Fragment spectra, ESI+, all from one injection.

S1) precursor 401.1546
big peaks [> 33 %]: m/z 109.101 [C8H13+], 229.143 [C12H21O4+ (C3H9O6P lost)]
mid-size peaks [8–33 %]: m/z 155.106 [C9H15O2+], 173.117 [C9H17O3+]
small peaks [≤ 8 %]: m/z 75.979, 154.048
Call: Likely formula C15H29O10P ([M+H]+, ion C15H30O10P+). Confidence 0.74. RT = 18.2 min.
Structure candidates for C15H29O10P [M+H]+, most likely first: 0.42 CCCCCC(=O)OC(COC(=O)CC)COP(=O)(O)OCC(O)CO; 0.12 CCCCCC(=O)OCC(COP(=O)(O)OCC(O)CO)OC(=O)CC; 0.05 CCCCCCC(=O)OCC(COP(=O)(O)OCC(O)CO)OC(C)=O; 0.41 other

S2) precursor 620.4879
big peaks [> 33 %]: m/z 334.239 [C17H36NO3S+], 352.250 [C17H38NO4S+]
mid-size peaks [8–33 %]: m/z 124.006 [C2H6NO3S+], 584.469 [C34H66NO4S+ (2 H2O lost)]
small peaks [≤ 8 %]: m/z 57.070, 69.070, 81.070, 83.086, 95.086, 97.101, 109.101 [C8H13+], 123.117, 252.267 [C17H34N+], 602.476
Call: Tentatively Sulfobacin A, CC(C)CCCCCCCCCCCC(O)CC(=O)NC(CS(=O)(=O)O)C(O)CCCCCCCCCCCC(C)C or a related isomer (C34H69NO6S, [M+H]+). Class: Fatty Acyls. Confidence 0.55. RT = 18.9 min.
Structure candidates for C34H69NO6S [M+H]+, most likely first: 0.55 Sulfobacin A, CC(C)CCCCCCCCCCCC(O)CC(=O)NC(CS(=O)(=O)O)C(O)CCCCCCCCCCCC(C)C; 0.09 CCCCCCCCCCCCCCCC(O)C(=O)NC(CS(=O)(=O)O)C(O)CCCCCCCCCCCCCC; 0.36 other

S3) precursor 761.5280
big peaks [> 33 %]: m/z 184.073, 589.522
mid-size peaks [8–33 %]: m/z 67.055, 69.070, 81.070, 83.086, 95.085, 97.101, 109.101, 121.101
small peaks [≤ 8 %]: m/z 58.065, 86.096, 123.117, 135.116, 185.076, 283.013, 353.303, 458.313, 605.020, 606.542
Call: By mass alone: 123.117 C9H15+, 121.101 C9H13+, 109.101 C8H13+, 97.101 C7H13+, 95.085 C7H11+, 86.096 C5H12N+, 83.086 C6H11+, 81.070 C6H9+, 69.070 C5H9+, 67.055 C5H7+, 58.065 C3H8N+. No formula scored well. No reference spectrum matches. RT = 19.9 min

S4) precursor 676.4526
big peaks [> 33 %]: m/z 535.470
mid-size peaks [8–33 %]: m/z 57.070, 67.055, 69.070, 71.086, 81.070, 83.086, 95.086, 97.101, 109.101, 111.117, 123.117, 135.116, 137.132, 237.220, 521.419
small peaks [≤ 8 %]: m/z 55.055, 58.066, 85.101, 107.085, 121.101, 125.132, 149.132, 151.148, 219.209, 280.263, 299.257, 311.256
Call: By mass alone: 137.132 C10H17+, 135.116 C10H15+, 123.117 C9H15+, 121.101 C9H13+, 111.117 C8H15+, 109.101 C8H13+, 97.101 C7H13+, 95.086 C7H11+, 85.101 C6H13+, 83.086 C6H11+, 81.070 C6H9+, 71.086 C5H11+, 69.070 C5H9+, 67.055 C5H7+. Formula candidates: C35H67NO9P+ (score 0.21, explains 96%). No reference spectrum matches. RT = 18.6 min

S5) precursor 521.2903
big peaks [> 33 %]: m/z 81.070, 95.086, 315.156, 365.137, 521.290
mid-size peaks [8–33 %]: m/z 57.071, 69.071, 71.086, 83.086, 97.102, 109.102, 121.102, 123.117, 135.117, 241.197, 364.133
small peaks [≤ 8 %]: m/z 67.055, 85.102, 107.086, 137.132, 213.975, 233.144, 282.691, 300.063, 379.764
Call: By mass alone: 137.132 C10H17+, 135.117 C10H15+, 123.117 C9H15+, 107.086 C8H11+, 97.102 C7H13+, 95.086 C7H11+, 85.102 C6H13+, 83.086 C6H11+, 81.070 C6H9+. No formula scored well. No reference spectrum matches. RT = 19.7 min

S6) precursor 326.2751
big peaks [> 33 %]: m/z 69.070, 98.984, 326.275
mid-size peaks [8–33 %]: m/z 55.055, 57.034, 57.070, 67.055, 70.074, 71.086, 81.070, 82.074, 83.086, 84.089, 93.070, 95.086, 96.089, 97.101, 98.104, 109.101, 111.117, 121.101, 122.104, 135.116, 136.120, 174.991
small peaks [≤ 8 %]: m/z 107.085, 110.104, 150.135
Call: By mass alone: 121.101 C9H13+, 111.117 C8H15+, 109.101 C8H13+, 107.085 C8H11+, 97.101 C7H13+, 95.086 C7H11+, 93.070 C7H9+, 83.086 C6H11+, 81.070 C6H9+, 71.086 C5H11+, 69.070 C5H9+, 67.055 C5H7+, 57.070 C4H9+, 57.034 C3H5O+, 55.055 C4H7+. No formula scored well. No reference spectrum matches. RT = 18.7 min

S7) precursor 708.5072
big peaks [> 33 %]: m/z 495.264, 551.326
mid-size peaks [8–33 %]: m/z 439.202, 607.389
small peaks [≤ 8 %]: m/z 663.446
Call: Formula candidates: C44H71NO4P+ (score 0.15, explains 89%). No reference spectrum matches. RT = 19.2 min

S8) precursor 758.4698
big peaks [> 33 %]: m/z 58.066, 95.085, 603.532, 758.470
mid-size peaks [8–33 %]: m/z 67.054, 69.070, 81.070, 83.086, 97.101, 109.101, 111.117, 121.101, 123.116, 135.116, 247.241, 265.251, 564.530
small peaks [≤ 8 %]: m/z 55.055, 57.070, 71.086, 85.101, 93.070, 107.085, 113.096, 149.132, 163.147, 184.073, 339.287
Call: By mass alone: 149.132 C11H17+, 135.116 C10H15+, 123.116 C9H15+, 121.101 C9H13+, 113.096 C7H13O+, 111.117 C8H15+, 109.101 C8H13+, 97.101 C7H13+, 95.085 C7H11+, 85.101 C6H13+, 83.086 C6H11+, 81.070 C6H9+, 69.070 C5H9+, 67.054 C5H7+, 58.066 C3H8N+, 55.055 C4H7+. Formula candidates: C41H70NNaO8P+ (score 0.32, explains 93%). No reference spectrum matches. RT = 19.9 min

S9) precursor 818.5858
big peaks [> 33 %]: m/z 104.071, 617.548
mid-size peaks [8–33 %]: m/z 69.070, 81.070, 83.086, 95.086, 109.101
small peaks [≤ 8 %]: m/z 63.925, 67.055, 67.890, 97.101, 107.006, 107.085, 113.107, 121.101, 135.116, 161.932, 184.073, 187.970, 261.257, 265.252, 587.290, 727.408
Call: By mass alone: 135.116 C10H15+, 109.101 C8H13+, 104.071 C4H10NO2+, 97.101 C7H13+, 95.086 C7H11+, 83.086 C6H11+, 81.070 C6H9+, 69.070 C5H9+, 67.055 C5H7+. No formula scored well. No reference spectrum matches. RT = 19.1 min

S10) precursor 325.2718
big peaks [> 33 %]: m/z 69.070 [C5H9+], 81.070 [C6H9+], 83.086 [C6H11+], 95.086 [C7H11+], 121.101 [C9H13+], 325.272 [precursor]
mid-size peaks [8–33 %]: m/z 55.055 [C4H7+], 57.034 [C3H5O+], 57.070 [C4H9+], 67.055 [C5H7+], 71.086 [C5H11+], 97.101 [C7H13+], 107.085 [C8H11+], 109.101 [C8H13+], 111.117 [C8H15+], 135.116 [C10H15+ (C10H22O3 lost)], 149.132 [C11H17+ (C9H20O3 lost)], 289.215, 307.226
small peaks [≤ 8 %]: m/z 93.070 [C7H9+], 97.065 [C6H9O+], 99.080 [C6H11O+], 123.116 [C9H15+], 165.127 [C11H17O+ (C9H20O2 lost)], 181.158 [C12H21O+ (C8H16O2 lost)], 233.226 [C17H29+ (C3H8O3 lost)], 251.163, 261.220 [C18H29O+ (C2H8O2 lost)]
Call: Likely formula C20H38O4 ([M+H-H2O]+, ion C20H37O3+). Confidence 0.89. RT = 19.4 min

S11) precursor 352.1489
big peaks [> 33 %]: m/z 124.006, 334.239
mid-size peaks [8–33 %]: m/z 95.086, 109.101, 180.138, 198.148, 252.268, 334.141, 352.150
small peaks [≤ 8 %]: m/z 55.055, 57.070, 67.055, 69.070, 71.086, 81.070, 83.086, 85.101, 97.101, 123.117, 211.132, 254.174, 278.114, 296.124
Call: By mass alone: 109.101 C8H13+, 95.086 C7H11+, 83.086 C6H11+, 81.070 C6H9+. No formula scored well. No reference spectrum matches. RT = 18.1 min

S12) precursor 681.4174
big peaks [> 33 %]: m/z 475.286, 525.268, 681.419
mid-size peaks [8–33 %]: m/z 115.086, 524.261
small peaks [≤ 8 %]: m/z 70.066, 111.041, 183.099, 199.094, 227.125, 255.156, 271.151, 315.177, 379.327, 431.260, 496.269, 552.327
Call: By mass alone: 115.086 C5H11N2O+, 70.066 C4H8N+. No formula scored well. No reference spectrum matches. RT = 19.0 min

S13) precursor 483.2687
big peaks [> 33 %]: m/z 311.257 [C19H35O3+ (C3H9O6P lost)]
mid-size peaks [8–33 %]: m/z 57.070 [C4H9+], 69.070 [C5H9+], 71.086 [C5H11+], 77.006, 83.086 [C6H11+], 89.060 [C4H9O2+], 121.031, 233.156
small peaks [≤ 8 %]: m/z 57.034, 74.097, 81.070, 95.086 [C7H11+], 97.101 [C7H13+], 109.101, 111.117, 121.101, 133.085, 135.116, 149.132, 219.209, 277.181, 309.974
Call: Likely formula C22H43O9P ([M+H]+, ion C22H44O9P+). Confidence 0.89. RT = 18.0 min

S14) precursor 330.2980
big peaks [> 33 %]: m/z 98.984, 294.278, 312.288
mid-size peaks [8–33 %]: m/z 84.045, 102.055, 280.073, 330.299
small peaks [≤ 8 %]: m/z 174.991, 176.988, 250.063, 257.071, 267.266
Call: The ion is C19H40NO3+. Some main peaks are unassigned, so the spectrum may be mixed. RT = 18.1 min

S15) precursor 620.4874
big peaks [> 33 %]: m/z 334.239 [C17H36NO3S+], 352.250 [C17H38NO4S+]
mid-size peaks [8–33 %]: m/z 124.006 [C2H6NO3S+], 584.468 [C34H66NO4S+ (2 H2O lost)]
small peaks [≤ 8 %]: m/z 57.070, 69.070, 81.070, 83.086, 95.085 [C7H11+], 97.101, 109.101 [C8H13+], 123.117, 252.267, 376.249, 479.370, 602.478 [C34H68NO5S+ (H2O lost)]
Call: Tentatively Sulfobacin A, CC(C)CCCCCCCCCCCC(O)CC(=O)NC(CS(=O)(=O)O)C(O)CCCCCCCCCCCC(C)C or a related isomer (C34H69NO6S, [M+H]+). Confidence 0.55. RT = 19.7 min.
Structure candidates for C34H69NO6S [M+H]+, most likely first: 0.55 Sulfobacin A, CC(C)CCCCCCCCCCCC(O)CC(=O)NC(CS(=O)(=O)O)C(O)CCCCCCCCCCCC(C)C; 0.09 CCCCCCCCCCCCCCCC(O)C(=O)NC(CS(=O)(=O)O)C(O)CCCCCCCCCCCCCC; 0.36 other

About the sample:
Species: Lutibacter flavus
Acquired on: Q Exactive Plus
Preparation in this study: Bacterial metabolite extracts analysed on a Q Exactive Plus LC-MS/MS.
Setting: Wadden Sea isolate
Material: bacterial metabolite extract
Title: microbeMASST submission MPI Bremen
